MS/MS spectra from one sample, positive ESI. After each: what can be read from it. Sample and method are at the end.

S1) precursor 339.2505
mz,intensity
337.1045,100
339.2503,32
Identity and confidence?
Tentative composition C18H36NaO4+. Much of the strong signal is not assigned to this ion. Eluted at 5.5 min.

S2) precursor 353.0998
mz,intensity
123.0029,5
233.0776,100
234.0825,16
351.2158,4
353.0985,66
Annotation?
Tentative composition C18H18NaO6+. This scan alone may not settle the call. Eluted at 5.5 min.
Peaks:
  353.0985 C18H18NaO6+ precursor
  233.0776 C11H14NaO4+ (loss of C7H4O2)

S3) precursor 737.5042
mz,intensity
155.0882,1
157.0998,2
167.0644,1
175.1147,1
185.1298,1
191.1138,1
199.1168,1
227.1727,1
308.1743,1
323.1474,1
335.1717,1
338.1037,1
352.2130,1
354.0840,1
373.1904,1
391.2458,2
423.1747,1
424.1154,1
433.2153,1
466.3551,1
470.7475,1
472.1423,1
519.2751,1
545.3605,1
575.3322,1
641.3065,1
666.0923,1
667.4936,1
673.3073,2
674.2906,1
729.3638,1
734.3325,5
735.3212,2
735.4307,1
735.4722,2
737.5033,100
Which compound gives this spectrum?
The ion is C36H74NaO13+. This ion alone may not settle the call. Eluted at 5.5 min.

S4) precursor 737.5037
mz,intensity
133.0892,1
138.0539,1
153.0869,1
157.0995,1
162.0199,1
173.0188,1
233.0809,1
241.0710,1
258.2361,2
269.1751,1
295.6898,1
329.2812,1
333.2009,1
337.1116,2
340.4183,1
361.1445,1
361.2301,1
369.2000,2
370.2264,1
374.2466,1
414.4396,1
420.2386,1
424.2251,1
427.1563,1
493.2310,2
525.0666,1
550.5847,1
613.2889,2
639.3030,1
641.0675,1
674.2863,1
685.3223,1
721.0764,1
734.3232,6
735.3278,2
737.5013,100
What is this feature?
The ion is C36H74NaO13+. This ion alone may not settle the call. Eluted at 5.5 min.

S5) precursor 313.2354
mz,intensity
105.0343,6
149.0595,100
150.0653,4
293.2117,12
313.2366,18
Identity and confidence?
Tentative composition C18H33O4+. This scan alone may not settle the call. Eluted at 5.5 min.
Peaks:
  149.0595 C9H9O2+ (loss of C9H24O2)
  105.0343 C7H5O+

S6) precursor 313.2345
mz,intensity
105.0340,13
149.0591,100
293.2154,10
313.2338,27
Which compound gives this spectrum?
The ion is C16H34NaO4+. This ion alone may not settle the call. Eluted at 5.5 min.

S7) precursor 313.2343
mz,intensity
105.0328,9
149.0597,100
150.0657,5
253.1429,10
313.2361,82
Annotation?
Tentative composition C16H34NaO4+. This ion alone may not settle the call. Eluted at 5.6 min.

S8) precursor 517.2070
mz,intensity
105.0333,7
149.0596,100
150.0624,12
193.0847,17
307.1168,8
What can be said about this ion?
C27H33O10+; most likely C27H32O10 as [M+H]+. No structure assigned. Eluted at 5.7 min.
Possible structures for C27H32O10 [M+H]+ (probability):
  O=C(CCCC(=O)OCCOCCOC(=O)c1ccccc1)OCCOCCOC(=O)c1ccccc1 (in silico) (0.15)
  CC(C)(C(=O)OCCOCCOC(=O)c1ccccc1)C(=O)OCCOCCOC(=O)c1ccccc1 (in silico) (0.03)
  something else (0.82)
Peaks:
  307.1168 C16H19O6+
  193.0847 C11H13O3+
  149.0596 C9H9O2+
  105.0333 C7H5O+

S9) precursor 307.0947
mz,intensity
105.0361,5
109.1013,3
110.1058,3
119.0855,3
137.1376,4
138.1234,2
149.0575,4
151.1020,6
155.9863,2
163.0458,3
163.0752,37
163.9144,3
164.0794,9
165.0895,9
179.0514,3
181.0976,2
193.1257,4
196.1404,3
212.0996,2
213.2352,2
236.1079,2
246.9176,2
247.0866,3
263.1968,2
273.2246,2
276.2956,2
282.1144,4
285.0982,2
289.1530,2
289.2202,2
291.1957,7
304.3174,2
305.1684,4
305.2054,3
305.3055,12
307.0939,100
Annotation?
Tentative composition C17H16NaO4+. Eluted at 5.7 min.

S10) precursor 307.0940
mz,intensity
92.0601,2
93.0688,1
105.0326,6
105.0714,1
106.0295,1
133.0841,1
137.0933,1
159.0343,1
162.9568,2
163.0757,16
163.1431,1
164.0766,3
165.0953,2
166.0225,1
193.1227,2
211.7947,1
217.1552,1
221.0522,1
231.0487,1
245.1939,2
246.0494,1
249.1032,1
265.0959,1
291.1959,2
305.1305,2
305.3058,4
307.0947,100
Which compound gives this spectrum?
C17H16NaO4+; most likely C17H16O4 as [M+Na]+. No structure assigned. Eluted at 5.7 min.
Possible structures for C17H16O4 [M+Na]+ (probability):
  CC(COC(=O)c1ccccc1)OC(=O)c1ccccc1 (0.33)
  3-benzoyloxypropyl benzoate, O=C(OCCCOC(=O)c1ccccc1)c1ccccc1 (0.17)
  something else (0.50)
Peaks:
  307.0947 C17H16NaO4+ precursor
  163.0757 C10H11O2+ (loss of C7H5NaO2)
  105.0326 C7H5O+
  93.0688 C7H9+

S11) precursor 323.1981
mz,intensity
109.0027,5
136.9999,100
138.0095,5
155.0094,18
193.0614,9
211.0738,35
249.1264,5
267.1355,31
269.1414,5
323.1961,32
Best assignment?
[M+H]+ of C15H31O5P, probably butyl 3-dibutoxyphosphorylpropanoate, CCCCOC(=O)CCP(=O)(OCCCC)OCCCC. Eluted at 5.7 min.
Possible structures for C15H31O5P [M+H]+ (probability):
  butyl 3-dibutoxyphosphorylpropanoate, CCCCOC(=O)CCP(=O)(OCCCC)OCCCC (0.71)
  something else (0.29)
Peaks:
  323.1961 C15H32O5P+ precursor
  267.1355 C11H24O5P+ (loss of C4H8)
  211.0738 C7H16O5P+ (loss of C8H16)
  193.0614 C7H14O4P+ (loss of C8H18O)
  155.0094 C3H8O5P+ (loss of C12H24)
  136.9999 C3H6O4P+ (loss of C12H26O)

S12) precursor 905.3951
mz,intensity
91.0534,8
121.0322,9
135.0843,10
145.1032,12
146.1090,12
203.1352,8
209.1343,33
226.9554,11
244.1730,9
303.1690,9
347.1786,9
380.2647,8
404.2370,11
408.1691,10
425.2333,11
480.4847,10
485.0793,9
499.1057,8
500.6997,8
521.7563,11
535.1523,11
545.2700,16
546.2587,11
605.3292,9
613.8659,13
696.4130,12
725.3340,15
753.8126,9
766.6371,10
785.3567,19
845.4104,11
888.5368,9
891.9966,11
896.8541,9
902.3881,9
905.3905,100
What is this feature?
Mass differences fit C6H12O6 to 725.3340. By mass alone: 91.0534 C7H7+. Commonly read as 91.0534 (benzyl or tropylium), though other structures fit. Formula: undetermined. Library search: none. Eluted at 5.7 min.

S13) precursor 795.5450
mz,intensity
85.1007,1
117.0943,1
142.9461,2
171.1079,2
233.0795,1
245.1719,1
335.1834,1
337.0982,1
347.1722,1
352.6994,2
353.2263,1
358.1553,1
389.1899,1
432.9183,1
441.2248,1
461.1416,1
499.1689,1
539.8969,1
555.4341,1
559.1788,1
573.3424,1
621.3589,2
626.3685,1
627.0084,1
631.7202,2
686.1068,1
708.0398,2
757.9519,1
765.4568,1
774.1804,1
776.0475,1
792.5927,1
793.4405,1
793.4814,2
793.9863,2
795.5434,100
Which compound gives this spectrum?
Tentative composition C39H80NaO14+. This ion alone may not settle the call. Eluted at 5.7 min.

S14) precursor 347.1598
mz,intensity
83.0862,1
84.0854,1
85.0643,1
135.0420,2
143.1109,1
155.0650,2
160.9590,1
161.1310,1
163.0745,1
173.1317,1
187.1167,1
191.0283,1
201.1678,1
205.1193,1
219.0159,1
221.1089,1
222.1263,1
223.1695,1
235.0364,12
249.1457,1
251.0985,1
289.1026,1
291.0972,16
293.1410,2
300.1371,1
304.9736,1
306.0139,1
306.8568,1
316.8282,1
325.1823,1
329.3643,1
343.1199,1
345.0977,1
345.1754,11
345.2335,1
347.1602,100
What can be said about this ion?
Tentative composition C14H29NaO6P+. This scan alone may not settle the call. Eluted at 5.8 min.

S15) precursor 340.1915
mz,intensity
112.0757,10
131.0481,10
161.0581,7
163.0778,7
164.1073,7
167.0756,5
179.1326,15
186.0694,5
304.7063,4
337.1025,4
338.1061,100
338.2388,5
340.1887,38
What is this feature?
Tentative composition C21H26NO3+. This scan alone may not settle the call. Much of the strong signal is not assigned to this ion. Eluted at 5.8 min.

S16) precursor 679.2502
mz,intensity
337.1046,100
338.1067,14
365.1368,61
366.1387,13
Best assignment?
Tentative composition C38H40NaO10+. This ion alone may not settle the call. Eluted at 5.8 min.
Peaks:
  337.1046 C18H18NaO5+

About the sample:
Sample origin: Homo sapiens
Acquired on: maXis
Study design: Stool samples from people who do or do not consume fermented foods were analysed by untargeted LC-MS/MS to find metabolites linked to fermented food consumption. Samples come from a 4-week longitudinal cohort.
Sample metadata: material: feces
Project: Danone fermentation study
Tags: fecal, fermentation, fermented foods
Repository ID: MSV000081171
